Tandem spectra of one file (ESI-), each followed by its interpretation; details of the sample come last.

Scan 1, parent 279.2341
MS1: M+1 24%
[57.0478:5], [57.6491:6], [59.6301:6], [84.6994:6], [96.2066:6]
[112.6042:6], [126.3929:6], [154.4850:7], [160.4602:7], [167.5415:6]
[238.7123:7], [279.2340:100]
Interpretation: Ion formula C18H31O2-; adduct and structure open. A better scan would help confirm this. RT 522 s. CE 24.

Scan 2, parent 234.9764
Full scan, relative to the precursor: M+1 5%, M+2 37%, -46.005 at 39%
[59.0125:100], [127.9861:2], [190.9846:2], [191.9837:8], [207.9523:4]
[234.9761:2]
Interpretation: Ranked ion formulas (unconfirmed): C6H4ClN2O6- (score 0.40, explains 75%). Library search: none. RT 523 s. CE 24.

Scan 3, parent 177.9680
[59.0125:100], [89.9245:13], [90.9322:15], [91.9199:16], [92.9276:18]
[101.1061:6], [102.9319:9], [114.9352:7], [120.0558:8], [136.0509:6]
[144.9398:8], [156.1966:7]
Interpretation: Reads as inorganic or metal-containing ion. RT 515 s. CE 24.

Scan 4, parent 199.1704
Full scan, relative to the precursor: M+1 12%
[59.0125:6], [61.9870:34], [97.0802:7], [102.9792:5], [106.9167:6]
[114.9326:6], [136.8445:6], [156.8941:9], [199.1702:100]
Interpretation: Ion formula probably C12H23O2-. A better scan would help confirm this. RT 519 s. CE 24.

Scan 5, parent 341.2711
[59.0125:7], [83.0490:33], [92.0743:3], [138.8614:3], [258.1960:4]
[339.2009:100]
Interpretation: Ion formula probably C20H37O4-. Much of the strong signal is not assigned to this ion. The spectrum may be mixed. RT 521 s. CE 24.

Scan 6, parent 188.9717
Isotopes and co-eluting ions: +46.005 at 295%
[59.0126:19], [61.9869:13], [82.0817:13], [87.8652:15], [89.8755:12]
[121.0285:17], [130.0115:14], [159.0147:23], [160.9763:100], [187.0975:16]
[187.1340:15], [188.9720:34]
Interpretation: Precursor loses CO to 160.9763. No formula scored well. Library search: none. RT 519 s. CE 24.

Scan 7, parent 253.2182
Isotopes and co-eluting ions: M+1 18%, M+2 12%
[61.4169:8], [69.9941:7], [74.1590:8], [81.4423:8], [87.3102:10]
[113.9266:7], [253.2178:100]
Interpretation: Ion formula probably C16H29O2-. A better scan would help confirm this. RT 518 s. CE 24.

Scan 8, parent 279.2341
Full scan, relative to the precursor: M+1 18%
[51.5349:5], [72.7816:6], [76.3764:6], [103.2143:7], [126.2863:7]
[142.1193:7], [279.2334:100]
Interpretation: Ion formula C18H31O2-; adduct and structure open. A better scan would help confirm this. RT 511 s. CE 24.

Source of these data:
Source: Homo sapiens
Instrument: Thermo Q Exactive Orbitrap
Sample metadata: genotype: IFITM3 overexpression; strain: K562; material: cultured cells; group: K562 Oe-IFITM3; chromatography: Reversed phase; ACQUITY UPLC HSS T3 (150 x 2.1mm,1.8um)
Title: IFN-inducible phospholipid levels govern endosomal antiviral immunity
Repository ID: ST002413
